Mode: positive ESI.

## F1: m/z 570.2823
m/z:570.282 rel:1.00 label:precursor
m/z:385.272 rel:0.97
m/z:106.049 rel:0.39 label:C3H8NO3+
m/z:184.072 rel:0.34 label:C5H15NO4P+
m/z:568.340 rel:0.31
m/z:88.038 rel:0.28 label:C3H6NO2+
m/z:173.020 rel:0.25 label:C3H10O6P+
m/z:552.271 rel:0.24 label:C28H43NO8P+ loss of H2O
m/z:386.276 rel:0.22
m/z:311.237 rel:0.18 label:C22H31O+
m/z:98.983 rel:0.10 label:H4O4P+
m/z:104.105 rel:0.09 label:C5H14NO+
m/z:155.009 rel:0.09 label:C3H8O5P+
m/z:131.084 rel:0.09 label:C10H11+
m/z:398.269 rel:0.09 label:C25H36NO3+ loss of C3H9O6P
m/z:119.084 rel:0.08 label:C9H11+
m/z:260.049 rel:0.07
m/z:465.241 rel:0.07
m/z:133.100 rel:0.07 label:C10H13+
m/z:129.068 rel:0.06 label:C10H9+
m/z:145.101 rel:0.06 label:C11H13+
m/z:91.053 rel:0.06 label:C7H7+
Assignment: A weak lead: LPS 22:6, C28H44NO9P, [M+H]+. Confidence 0.66. Elutes at 490 s.

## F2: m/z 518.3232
m/z:518.322 rel:1.00 label:precursor
m/z:184.072 rel:0.69 label:C5H15NO4P+
m/z:335.260 rel:0.24
m/z:104.104 rel:0.13
m/z:261.218 rel:0.12 label:C18H29O+
m/z:106.047 rel:0.09
m/z:173.023 rel:0.07
m/z:86.095 rel:0.06 label:C5H12N+
m/z:500.325 rel:0.05
m/z:479.222 rel:0.05
m/z:258.111 rel:0.05
m/z:282.271 rel:0.04
m/z:501.294 rel:0.04 label:C26H46O7P+ loss of NH3
m/z:336.265 rel:0.04
m/z:166.061 rel:0.04 label:C5H13NO3P+
m/z:88.037 rel:0.04
m/z:502.254 rel:0.04
m/z:95.083 rel:0.04
m/z:463.264 rel:0.03
m/z:311.250 rel:0.03
m/z:413.212 rel:0.03
m/z:500.777 rel:0.03
Assignment: C26H49NO7P+; most likely C26H48NO7P as [M+H]+. No structure assigned. Likely class: Glycerophospholipids. Confidence 0.97. Elutes at 469 s.

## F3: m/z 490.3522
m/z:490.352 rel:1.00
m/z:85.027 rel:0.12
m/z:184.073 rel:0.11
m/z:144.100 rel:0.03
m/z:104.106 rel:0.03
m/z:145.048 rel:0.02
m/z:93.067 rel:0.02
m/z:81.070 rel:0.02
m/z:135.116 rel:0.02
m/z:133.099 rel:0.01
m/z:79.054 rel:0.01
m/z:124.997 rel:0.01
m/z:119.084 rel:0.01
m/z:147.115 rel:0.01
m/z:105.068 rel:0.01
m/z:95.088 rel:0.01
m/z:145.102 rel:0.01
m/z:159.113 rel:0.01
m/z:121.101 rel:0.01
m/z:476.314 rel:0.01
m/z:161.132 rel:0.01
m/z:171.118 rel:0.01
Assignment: Small ions: 161.132 C12H17+, 135.116 C10H15+, 121.101 C9H13+, 104.106 C5H14NO+, 81.070 C6H9+, 79.054 C6H7+. Often a marker: 104.106 (choline); isomers are possible. No confident formula. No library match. Elutes at 480 s.

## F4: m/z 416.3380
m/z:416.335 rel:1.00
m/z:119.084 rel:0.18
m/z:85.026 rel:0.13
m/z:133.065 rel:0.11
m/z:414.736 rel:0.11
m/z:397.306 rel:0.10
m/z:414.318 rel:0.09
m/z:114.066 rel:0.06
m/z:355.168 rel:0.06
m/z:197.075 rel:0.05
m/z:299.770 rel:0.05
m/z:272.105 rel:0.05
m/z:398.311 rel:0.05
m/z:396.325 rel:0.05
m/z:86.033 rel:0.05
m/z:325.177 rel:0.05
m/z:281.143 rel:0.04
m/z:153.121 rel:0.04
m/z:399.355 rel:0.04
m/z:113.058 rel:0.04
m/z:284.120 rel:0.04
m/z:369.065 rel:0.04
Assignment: Ion formula probably C23H46NO5+. This scan alone may not settle the call. Elutes at 478 s.

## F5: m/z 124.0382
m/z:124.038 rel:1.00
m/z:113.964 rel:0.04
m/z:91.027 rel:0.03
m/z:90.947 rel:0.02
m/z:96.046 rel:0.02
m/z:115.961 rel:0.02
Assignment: Ion formula probably C6H6NO2+. Elutes at 497 s.

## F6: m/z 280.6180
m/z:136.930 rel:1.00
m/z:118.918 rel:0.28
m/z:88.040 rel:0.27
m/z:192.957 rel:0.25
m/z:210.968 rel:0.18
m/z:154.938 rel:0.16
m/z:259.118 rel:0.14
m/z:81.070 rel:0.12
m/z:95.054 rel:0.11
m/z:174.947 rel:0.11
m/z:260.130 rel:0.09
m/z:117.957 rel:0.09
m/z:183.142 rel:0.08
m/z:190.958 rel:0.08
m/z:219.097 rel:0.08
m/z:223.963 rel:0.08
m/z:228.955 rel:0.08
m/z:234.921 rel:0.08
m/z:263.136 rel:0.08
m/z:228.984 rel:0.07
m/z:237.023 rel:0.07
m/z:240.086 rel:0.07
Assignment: No confident formula. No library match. Elutes at 480 s.

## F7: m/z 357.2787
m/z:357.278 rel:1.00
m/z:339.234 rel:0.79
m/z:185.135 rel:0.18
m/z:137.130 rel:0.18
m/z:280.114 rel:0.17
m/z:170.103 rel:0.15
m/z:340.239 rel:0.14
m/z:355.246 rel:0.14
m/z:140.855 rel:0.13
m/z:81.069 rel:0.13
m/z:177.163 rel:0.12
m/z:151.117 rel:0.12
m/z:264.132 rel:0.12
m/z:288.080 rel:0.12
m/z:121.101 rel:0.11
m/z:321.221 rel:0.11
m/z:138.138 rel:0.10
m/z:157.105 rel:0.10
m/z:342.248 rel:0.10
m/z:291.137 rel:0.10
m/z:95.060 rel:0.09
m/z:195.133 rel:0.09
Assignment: Composition C24H37O2+; not identified further. This scan alone may not settle the call. Elutes at 468 s.

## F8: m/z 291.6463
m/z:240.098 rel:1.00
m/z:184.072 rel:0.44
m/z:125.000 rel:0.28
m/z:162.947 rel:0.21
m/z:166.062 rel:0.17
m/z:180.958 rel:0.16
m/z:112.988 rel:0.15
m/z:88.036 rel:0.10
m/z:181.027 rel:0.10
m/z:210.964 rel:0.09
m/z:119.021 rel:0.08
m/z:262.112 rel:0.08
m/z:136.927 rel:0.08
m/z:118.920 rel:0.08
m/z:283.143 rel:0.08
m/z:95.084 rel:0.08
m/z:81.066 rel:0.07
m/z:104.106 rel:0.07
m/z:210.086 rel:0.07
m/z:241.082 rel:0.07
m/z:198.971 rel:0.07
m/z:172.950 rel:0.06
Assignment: No confident formula. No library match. Elutes at 486 s.

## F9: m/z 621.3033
m/z:361.272 rel:1.00 label:C23H37O3+
m/z:362.277 rel:0.23
m/z:287.237 rel:0.20 label:C20H31O+
m/z:603.290 rel:0.14 label:C29H48O11P+ loss of H2O
m/z:269.227 rel:0.11 label:C20H29+
m/z:203.178 rel:0.10 label:C15H23+
m/z:335.072 rel:0.10
m/z:155.009 rel:0.08 label:C3H8O5P+
m/z:119.085 rel:0.06 label:C9H11+
m/z:604.293 rel:0.06
m/z:317.061 rel:0.06
m/z:131.086 rel:0.06
m/z:133.099 rel:0.05 label:C10H13+
m/z:173.019 rel:0.04 label:C3H10O6P+
m/z:185.134 rel:0.04
m/z:585.278 rel:0.04
m/z:145.099 rel:0.04
m/z:441.240 rel:0.03
m/z:175.150 rel:0.03
m/z:189.160 rel:0.03
m/z:107.084 rel:0.03
m/z:98.982 rel:0.03
Assignment: Likely the lipid LPI 20:4 (C29H49O12P, [M+H]+). Confidence 0.87. Elutes at 495 s.

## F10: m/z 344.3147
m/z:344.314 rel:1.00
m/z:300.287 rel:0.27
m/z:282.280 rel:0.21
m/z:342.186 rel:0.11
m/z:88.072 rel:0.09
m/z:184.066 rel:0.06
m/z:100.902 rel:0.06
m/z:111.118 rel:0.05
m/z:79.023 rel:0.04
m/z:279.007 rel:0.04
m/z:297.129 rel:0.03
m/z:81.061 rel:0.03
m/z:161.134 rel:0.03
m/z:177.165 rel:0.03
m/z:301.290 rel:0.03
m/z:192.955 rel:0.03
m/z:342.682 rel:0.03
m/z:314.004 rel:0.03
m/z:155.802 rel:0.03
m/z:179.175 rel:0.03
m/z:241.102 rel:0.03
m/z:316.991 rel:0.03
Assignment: Composition C20H42NO3+; not identified further. Elutes at 496 s.

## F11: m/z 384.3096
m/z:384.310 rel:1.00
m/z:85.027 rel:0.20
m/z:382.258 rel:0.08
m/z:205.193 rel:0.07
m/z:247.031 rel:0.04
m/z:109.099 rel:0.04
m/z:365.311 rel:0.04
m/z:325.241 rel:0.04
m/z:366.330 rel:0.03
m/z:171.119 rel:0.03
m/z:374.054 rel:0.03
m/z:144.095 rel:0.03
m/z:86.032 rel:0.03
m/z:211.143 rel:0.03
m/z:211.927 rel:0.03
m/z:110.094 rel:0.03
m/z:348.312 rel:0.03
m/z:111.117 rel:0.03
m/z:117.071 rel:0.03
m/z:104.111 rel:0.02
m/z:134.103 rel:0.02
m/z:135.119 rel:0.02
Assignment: Ion formula probably C22H42NO4+. Elutes at 476 s.

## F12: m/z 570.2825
m/z:184.072 rel:1.00 label:C5H15NO4P+
m/z:570.282 rel:0.53 label:precursor
m/z:385.273 rel:0.46 label:C25H37O3+ loss of C3H8NO6P
m/z:568.340 rel:0.35
m/z:387.289 rel:0.33 label:C25H39O3+ loss of C3H6NO6P
m/z:106.049 rel:0.17 label:C3H8NO3+
m/z:88.038 rel:0.13 label:C3H6NO2+
m/z:552.267 rel:0.12 label:C28H43NO8P+ loss of H2O
m/z:173.019 rel:0.10 label:C3H10O6P+
m/z:104.107 rel:0.09 label:C5H14NO+
m/z:386.279 rel:0.09
m/z:388.292 rel:0.07
m/z:311.238 rel:0.07
m/z:98.985 rel:0.07 label:H4O4P+
m/z:131.085 rel:0.07 label:C10H11+
m/z:133.099 rel:0.06
m/z:260.050 rel:0.05 label:C6H15NO8P+
m/z:293.228 rel:0.05 label:C15H33O5+
m/z:121.100 rel:0.05 label:C9H13+
m/z:93.069 rel:0.05 label:C7H9+
m/z:125.000 rel:0.04 label:C2H6O4P+
m/z:155.009 rel:0.04 label:C3H8O5P+
Assignment: A weak lead: LPS 22:6, C28H44NO9P, [M+H]+. Confidence 0.66. Elutes at 496 s.

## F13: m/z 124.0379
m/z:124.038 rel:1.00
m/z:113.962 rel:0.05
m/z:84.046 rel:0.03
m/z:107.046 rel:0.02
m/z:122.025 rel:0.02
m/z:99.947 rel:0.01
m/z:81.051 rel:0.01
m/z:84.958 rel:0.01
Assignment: Ion formula probably C6H6NO2+. This scan alone may not settle the call. Elutes at 487 s.

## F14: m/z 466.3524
m/z:466.352 rel:1.00 label:precursor
m/z:85.027 rel:0.15 label:C4H5O2+
m/z:145.048 rel:0.05 label:C6H9O4+
m/z:365.265 rel:0.05 label:C22H37O4+ loss of C5H11NO
m/z:424.330 rel:0.04
m/z:144.097 rel:0.02
m/z:464.339 rel:0.02
m/z:95.086 rel:0.02 label:C7H11+
m/z:184.071 rel:0.02
m/z:425.333 rel:0.01
m/z:127.032 rel:0.01
m/z:338.268 rel:0.01 label:C20H36NO3+ loss of C7H12O2
m/z:86.028 rel:0.01
m/z:81.067 rel:0.01
m/z:179.048 rel:0.01 label:C13H7O+
m/z:125.045 rel:0.01 label:C3H9O5+
m/z:305.120 rel:0.01
m/z:204.122 rel:0.01 label:C9H18NO4+
m/z:107.084 rel:0.01 label:C8H11+
m/z:367.252 rel:0.01
m/z:93.070 rel:0.01 label:C7H9+
m/z:185.091 rel:0.01
Assignment: Ion formula probably C27H48NO5+. This scan alone may not settle the call. Confidence 0.79. Elutes at 481 s.

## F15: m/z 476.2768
m/z:476.277 rel:1.00 label:precursor
m/z:335.256 rel:0.57 label:C21H35O3+ loss of C2H8NO4P
m/z:458.264 rel:0.17 label:C23H41NO6P+ loss of H2O
m/z:336.256 rel:0.11
m/z:304.266 rel:0.07
m/z:137.057 rel:0.05
m/z:184.074 rel:0.05
m/z:135.117 rel:0.04 label:C10H15+
m/z:474.261 rel:0.04
m/z:275.237 rel:0.04 label:C19H31O+
m/z:243.210 rel:0.04 label:C18H27+
m/z:195.983 rel:0.04
m/z:279.958 rel:0.04
m/z:459.260 rel:0.04
m/z:261.219 rel:0.04 label:C18H29O+
m/z:415.225 rel:0.04 label:C21H36O6P+ loss of C2H7NO
m/z:313.206 rel:0.03
m/z:126.998 rel:0.03
m/z:117.035 rel:0.03
m/z:137.132 rel:0.03 label:C10H17+
m/z:124.999 rel:0.03 label:C2H6O4P+
m/z:414.079 rel:0.03
Assignment: Ion formula probably C23H43NO7P+. Likely class: Glycerophospholipids. Confidence 0.80. Elutes at 469 s.

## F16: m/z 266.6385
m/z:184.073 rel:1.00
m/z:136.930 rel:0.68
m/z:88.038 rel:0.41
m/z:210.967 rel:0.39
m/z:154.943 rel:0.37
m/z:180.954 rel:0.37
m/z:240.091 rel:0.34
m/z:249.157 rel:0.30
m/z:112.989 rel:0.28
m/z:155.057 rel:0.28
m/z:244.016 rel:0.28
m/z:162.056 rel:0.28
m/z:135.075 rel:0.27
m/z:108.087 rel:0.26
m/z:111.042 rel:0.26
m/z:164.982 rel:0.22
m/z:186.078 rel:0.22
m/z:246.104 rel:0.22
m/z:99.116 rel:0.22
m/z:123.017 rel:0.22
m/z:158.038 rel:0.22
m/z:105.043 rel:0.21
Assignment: No confident formula. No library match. Elutes at 475 s.

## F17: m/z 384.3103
m/z:384.310 rel:1.00 label:precursor
m/z:85.027 rel:0.18 label:C4H5O2+
m/z:144.101 rel:0.03 label:C7H14NO2+
m/z:325.241 rel:0.02
m/z:382.290 rel:0.02
m/z:184.072 rel:0.02
m/z:232.235 rel:0.02
m/z:255.225 rel:0.02
m/z:224.208 rel:0.01
m/z:326.237 rel:0.01
m/z:382.341 rel:0.01
m/z:268.299 rel:0.01 label:C18H38N+ loss of C4H4O4
m/z:374.229 rel:0.01
m/z:308.859 rel:0.01
m/z:136.121 rel:0.01
m/z:276.113 rel:0.01
m/z:366.167 rel:0.01
m/z:161.135 rel:0.01
m/z:121.099 rel:0.01
m/z:309.251 rel:0.01
m/z:103.042 rel:0.01
m/z:275.816 rel:0.01
Assignment: Ion formula probably C22H42NO4+. Likely class: Fatty Acyls. Confidence 0.79. Elutes at 473 s.

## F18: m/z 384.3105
m/z:384.310 rel:1.00 label:precursor
m/z:85.027 rel:0.24 label:C4H5O2+
m/z:325.239 rel:0.10
m/z:365.313 rel:0.05
m/z:107.085 rel:0.03 label:C8H11+
m/z:135.115 rel:0.03 label:C10H15+
m/z:184.070 rel:0.03
m/z:123.082 rel:0.03
m/z:212.940 rel:0.02
m/z:310.081 rel:0.02
m/z:361.031 rel:0.02
m/z:367.300 rel:0.02
m/z:222.182 rel:0.02 label:C14H24NO+ loss of C8H18O3
m/z:276.142 rel:0.02
m/z:371.195 rel:0.02
m/z:295.148 rel:0.02
m/z:382.252 rel:0.02
m/z:292.811 rel:0.02
m/z:185.134 rel:0.02
m/z:223.207 rel:0.02
m/z:307.076 rel:0.02
m/z:81.069 rel:0.02 label:C6H9+
Assignment: Ion formula probably C22H42NO4+. Likely class: Fatty Acyls. Confidence 0.78. Elutes at 475 s.

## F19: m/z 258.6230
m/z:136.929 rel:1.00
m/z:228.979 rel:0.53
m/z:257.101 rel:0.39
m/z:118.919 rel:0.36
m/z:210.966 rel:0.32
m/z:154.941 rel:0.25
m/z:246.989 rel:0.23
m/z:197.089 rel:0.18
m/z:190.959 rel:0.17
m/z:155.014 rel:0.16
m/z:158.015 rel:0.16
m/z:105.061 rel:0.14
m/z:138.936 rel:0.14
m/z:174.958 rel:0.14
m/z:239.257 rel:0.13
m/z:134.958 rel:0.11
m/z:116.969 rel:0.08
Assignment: Likely inorganic or metal-containing ion. This scan alone may not settle the call. Confidence 0.78. Elutes at 481 s.

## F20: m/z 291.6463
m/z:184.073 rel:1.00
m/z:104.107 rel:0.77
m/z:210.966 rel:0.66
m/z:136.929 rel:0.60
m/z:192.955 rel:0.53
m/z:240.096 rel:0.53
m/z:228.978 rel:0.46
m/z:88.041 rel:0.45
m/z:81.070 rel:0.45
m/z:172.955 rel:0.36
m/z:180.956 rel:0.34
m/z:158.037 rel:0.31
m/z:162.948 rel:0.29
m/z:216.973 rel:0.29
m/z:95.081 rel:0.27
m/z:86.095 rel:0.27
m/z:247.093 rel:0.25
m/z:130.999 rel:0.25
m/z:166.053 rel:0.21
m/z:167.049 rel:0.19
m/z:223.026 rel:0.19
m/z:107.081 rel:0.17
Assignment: Small ions: 86.095 C5H12N+, 81.070 C6H9+. No confident formula. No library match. Elutes at 494 s.

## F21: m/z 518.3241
m/z:518.324 rel:1.00 label:precursor
m/z:184.072 rel:0.74 label:C5H15NO4P+
m/z:104.106 rel:0.25 label:C5H14NO+
m/z:125.000 rel:0.07 label:C2H6O4P+
m/z:500.311 rel:0.06 label:C26H47NO6P+ loss of H2O
m/z:479.215 rel:0.06
m/z:335.258 rel:0.05 label:C21H35O3+ loss of C5H14NO4P
m/z:185.076 rel:0.04
m/z:86.095 rel:0.04 label:C5H12N+
m/z:516.305 rel:0.04
m/z:166.062 rel:0.04 label:C5H13NO3P+
m/z:264.266 rel:0.03 label:C18H34N+
m/z:258.107 rel:0.03
m/z:477.171 rel:0.03
m/z:502.265 rel:0.03
m/z:146.982 rel:0.02
m/z:105.110 rel:0.02
m/z:88.038 rel:0.02
m/z:461.208 rel:0.02
m/z:478.176 rel:0.02
m/z:441.232 rel:0.02
m/z:261.223 rel:0.02
Assignment: C26H49NO7P+; most likely C26H48NO7P as [M+H]+. No structure assigned. Likely class: Glycerophospholipids. Confidence 0.85. Elutes at 468 s.

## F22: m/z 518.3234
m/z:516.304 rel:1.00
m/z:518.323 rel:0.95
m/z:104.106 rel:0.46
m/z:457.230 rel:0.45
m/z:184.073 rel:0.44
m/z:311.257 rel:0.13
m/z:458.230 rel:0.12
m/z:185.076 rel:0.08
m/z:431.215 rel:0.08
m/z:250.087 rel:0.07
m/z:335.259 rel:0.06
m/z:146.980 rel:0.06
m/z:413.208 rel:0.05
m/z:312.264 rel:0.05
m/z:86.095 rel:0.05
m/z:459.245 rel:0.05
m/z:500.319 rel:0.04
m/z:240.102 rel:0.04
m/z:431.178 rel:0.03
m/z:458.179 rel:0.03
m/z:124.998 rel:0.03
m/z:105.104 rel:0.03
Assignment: C26H49NO7P+; most likely C26H48NO7P as [M+H]+. No structure assigned. Elutes at 474 s.

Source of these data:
Sample origin: Mus musculus
MS platform: maXis
Data set: CalTech murine model autism study
Repository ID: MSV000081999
